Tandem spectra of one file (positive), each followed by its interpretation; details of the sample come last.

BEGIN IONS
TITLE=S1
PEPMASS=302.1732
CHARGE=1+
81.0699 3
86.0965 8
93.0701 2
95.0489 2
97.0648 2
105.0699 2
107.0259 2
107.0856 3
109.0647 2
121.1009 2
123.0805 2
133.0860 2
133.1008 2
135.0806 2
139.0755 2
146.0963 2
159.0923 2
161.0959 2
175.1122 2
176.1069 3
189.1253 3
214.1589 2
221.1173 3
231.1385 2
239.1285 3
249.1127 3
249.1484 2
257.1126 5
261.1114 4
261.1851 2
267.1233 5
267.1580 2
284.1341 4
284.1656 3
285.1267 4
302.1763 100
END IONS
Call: By mass alone: 146.0963 C10H12N+, 139.0755 C8H11O2+, 135.0806 C9H11O+, 133.1008 C10H13+, 133.0860 C6H13O3+, 123.0805 C8H11O+, 121.1009 C9H13+, 109.0647 C7H9O+, 107.0856 C8H11+, 105.0699 C8H9+, 97.0648 C6H9O+, 95.0489 C6H7O+, 93.0701 C7H9+, 86.0965 C5H12N+, 81.0699 C6H9+. Often a marker: 133.0860 (polyethylene glycol unit), 86.0965 (leucine or isoleucine immonium); isomers are possible. No confident formula. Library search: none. tR 4.1 min.

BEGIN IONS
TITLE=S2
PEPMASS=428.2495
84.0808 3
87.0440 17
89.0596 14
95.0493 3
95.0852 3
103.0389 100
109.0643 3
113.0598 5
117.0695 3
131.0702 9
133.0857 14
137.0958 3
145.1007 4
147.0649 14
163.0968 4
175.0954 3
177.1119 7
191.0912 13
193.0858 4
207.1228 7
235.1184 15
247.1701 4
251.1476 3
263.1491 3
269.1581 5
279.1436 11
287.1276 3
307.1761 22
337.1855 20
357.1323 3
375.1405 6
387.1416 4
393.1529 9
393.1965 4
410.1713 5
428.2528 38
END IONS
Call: Precursor loses C3H9NO2 to 337.1855. By mass alone: 147.0649 C6H11O4+, 133.0857 C6H13O3+, 131.0702 C6H11O3+, 103.0389 C4H7O3+, 89.0596 C4H9O2+, 87.0440 C4H7O2+. Ranked ion formulas (unconfirmed): C18H38NO10+, score 0.22. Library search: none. tR 4.2 min.

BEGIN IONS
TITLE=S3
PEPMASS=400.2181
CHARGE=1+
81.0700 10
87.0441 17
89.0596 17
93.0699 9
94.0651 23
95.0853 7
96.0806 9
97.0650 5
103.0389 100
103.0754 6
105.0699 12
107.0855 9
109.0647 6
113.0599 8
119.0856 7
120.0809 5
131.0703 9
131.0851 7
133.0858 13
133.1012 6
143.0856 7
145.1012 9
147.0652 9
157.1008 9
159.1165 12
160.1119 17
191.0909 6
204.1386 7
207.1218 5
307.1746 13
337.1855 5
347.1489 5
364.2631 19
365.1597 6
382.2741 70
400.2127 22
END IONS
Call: By mass alone: 160.1119 C11H14N+, 159.1165 C12H15+, 157.1008 C12H13+, 147.0652 C6H11O4+, 145.1012 C11H13+, 143.0856 C11H11+, 133.1012 C10H13+, 133.0858 C6H13O3+, 131.0851 C10H11+, 131.0703 C6H11O3+, 120.0809 C8H10N+, 119.0856 C9H11+, 113.0599 C6H9O2+, 109.0647 C7H9O+, 107.0855 C8H11+, 105.0699 C8H9+, 103.0754 C5H11O2+, 103.0389 C4H7O3+, 97.0650 C6H9O+, 96.0806 C6H10N+, 95.0853 C7H11+, 94.0651 C6H8N+, 93.0699 C7H9+, 89.0596 C4H9O2+, 87.0441 C4H7O2+, 81.0700 C6H9+. Often a marker: 89.0596 (polyethylene glycol unit); isomers are possible. No confident formula. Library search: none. tR 4.2 min.

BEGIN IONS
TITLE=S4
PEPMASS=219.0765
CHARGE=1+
95.0854 1
105.0697 1
110.0600 2 C6H8NO+
123.0801 1
131.0855 1
145.1012 1
147.0551 39 C8H7N2O+ (loss of C3H4O2)
148.0394 1
150.0142 1
151.0753 2
159.0805 1
159.1169 1
163.0863 2 C9H11N2O+ (loss of C2O2)
164.0939 1
173.0965 1
173.1324 1
174.0908 1
176.1063 1
177.1028 1
189.1011 1
190.1098 1
201.0658 1
201.1017 1
202.0865 1
204.1256 1
219.0764 100 C11H11N2O3+ (precursor)
END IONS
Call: Tentatively O=C(O)CCn1cnc2ccccc2c1=O or a related isomer (C11H10N2O3, [M+H]+). Likely class: Diazanaphthalenes. tR 4.2 min.
Chance of each structure for C11H10N2O3 [M+H]+: O=C(O)CCn1cnc2ccccc2c1=O (0.13); not listed (0.87)

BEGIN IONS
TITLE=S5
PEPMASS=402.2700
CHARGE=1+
87.0441 5 C4H7O2+
89.0597 77 C4H9O2+
91.0544 5 C7H7+
93.0702 3
95.0491 4
103.0752 100 C5H11O2+ from *CCOCCOC
107.0857 6 C8H11+
109.0649 4
117.0548 5 C5H9O3+
121.1012 3
131.0859 4 C10H11+
133.0647 3
133.0857 52 C6H13O3+
137.0971 3
139.0753 5 C8H11O2+
147.1014 39 C7H15O3+ from *CCOCCOCCOC
151.0758 4
157.1015 3
177.1124 16 C8H17O4+
189.1283 3
203.1067 3
303.1205 3
304.2633 21
341.2194 3
343.1184 4
349.1277 6
349.1655 5
361.1283 9
361.1670 8
367.1356 4
367.1763 5
384.1521 4
384.2270 5
385.1397 3
385.1934 4
385.2436 33 C17H37O9+ (loss of NH3)
END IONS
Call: Likely COCCOCCOCCOCCOCCOCCOCCOCCO (C17H36O9, [M+NH4]+). Likely class: Organooxygen compounds. tR 4.2 min.
Chance of each structure for C17H36O9 [M+NH4]+: COCCOCCOCCOCCOCCOCCOCCOCCO (0.73); not listed (0.27)

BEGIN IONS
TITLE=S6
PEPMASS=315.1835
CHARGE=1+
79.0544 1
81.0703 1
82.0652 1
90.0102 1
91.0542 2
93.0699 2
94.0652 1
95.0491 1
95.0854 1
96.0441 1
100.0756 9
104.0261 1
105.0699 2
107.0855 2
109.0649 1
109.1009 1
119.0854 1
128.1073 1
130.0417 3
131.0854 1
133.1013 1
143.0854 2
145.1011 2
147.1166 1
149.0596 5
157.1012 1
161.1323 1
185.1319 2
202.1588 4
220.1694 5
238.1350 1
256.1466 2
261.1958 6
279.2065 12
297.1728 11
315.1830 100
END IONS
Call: Precursor loses H2O to 297.1728, HCl to 279.2065. By mass alone: 161.1323 C12H17+, 157.1012 C12H13+, 147.1166 C11H15+, 145.1011 C11H13+, 143.0854 C11H11+, 133.1013 C10H13+, 131.0854 C10H11+, 128.1073 C7H14NO+, 119.0854 C9H11+, 109.1009 C8H13+, 109.0649 C7H9O+, 107.0855 C8H11+, 105.0699 C8H9+, 100.0756 C5H10NO+, 96.0441 C5H6NO+, 95.0854 C7H11+, 95.0491 C6H7O+, 94.0652 C6H8N+, 93.0699 C7H9+, 91.0542 C7H7+, 82.0652 C5H8N+, 81.0703 C6H9+, 79.0544 C6H7+. Ranked ion formulas (unconfirmed): C16H28ClN2O2+, score 0.13. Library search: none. tR 4.3 min.

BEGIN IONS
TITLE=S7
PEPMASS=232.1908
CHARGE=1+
81.0699 25 C6H9+
93.0698 27 C7H9+
95.0853 30 C7H11+
97.0648 20 C6H9O+
105.0698 13 C8H9+
107.0855 13 C8H11+
109.0646 15 C7H9O+
109.1009 29 C8H13+
111.0800 34 C7H11O+
119.0858 12 C9H11+
123.0802 20 C8H11O+
123.1169 14 C9H15+
125.0961 14 C8H13O+
133.1011 14 C10H13+ (loss of C2H13NO3)
135.1168 15 C10H15+ (loss of C2H11NO3)
137.0959 21 C9H13O+ (loss of C3H13NO2)
151.1119 20 C10H15O+ (loss of C2H11NO2)
161.1324 30 C12H17+ (loss of H9NO3)
169.1217 20 C10H17O2+ (loss of C2H9NO)
170.1172 48 C9H16NO2+ (loss of C3H10O)
173.0597 13
179.1064 36
179.1432 19 C12H19O+ (loss of 2 H2O + NH3)
187.0587 13
193.1650 17
197.1175 51
200.0703 16
200.0882 14
204.1376 14
214.0684 17
214.0869 18
214.1225 51
214.1422 100
214.1794 20 C12H24NO2+ (loss of H2O)
215.1275 35
223.1750 79
END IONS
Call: Ion formula probably C12H26NO3+. This spectrum alone may not be enough to confirm it. tR 4.3 min.

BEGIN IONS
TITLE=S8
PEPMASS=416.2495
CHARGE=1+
87.0440 4
89.0597 33 C4H9O2+
95.0492 1
103.0388 9 C4H7O3+
103.0752 9 C5H11O2+
104.1070 2
117.0545 100 C5H9O3+
131.0702 1
133.0858 24 C6H13O3+
147.1013 3
161.0806 12 C7H13O4+
177.1116 6 C8H17O4+
221.1377 1
249.1344 2
267.1418 1
311.1687 1
375.1452 2
381.1522 1
381.1970 1
398.1659 1
399.2220 11 C17H35O10+ (loss of NH3)
416.2473 14 C17H38NO10+ (precursor)
END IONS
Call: Tentatively COC(=O)COCCOCCOCCOCCOCCOCCOCCO or a related isomer (C17H34O10, [M+NH4]+). Likely class: Carboxylic acids and derivatives. tR 4.3 min.
Chance of each structure for C17H34O10 [M+NH4]+: COC(=O)COCCOCCOCCOCCOCCOCCOCCO (0.38); not listed (0.62)

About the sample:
Source given for the study: environmental samples
MS platform: Q Exactive
Preparation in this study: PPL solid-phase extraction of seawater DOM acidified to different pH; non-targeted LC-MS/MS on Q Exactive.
Sample metadata: material: seawater dissolved organic matter; extract: PPL solid-phase extraction at pH 6; treatment: sample pH 6 before extraction; setting: coastal pier, seawater
Dataset: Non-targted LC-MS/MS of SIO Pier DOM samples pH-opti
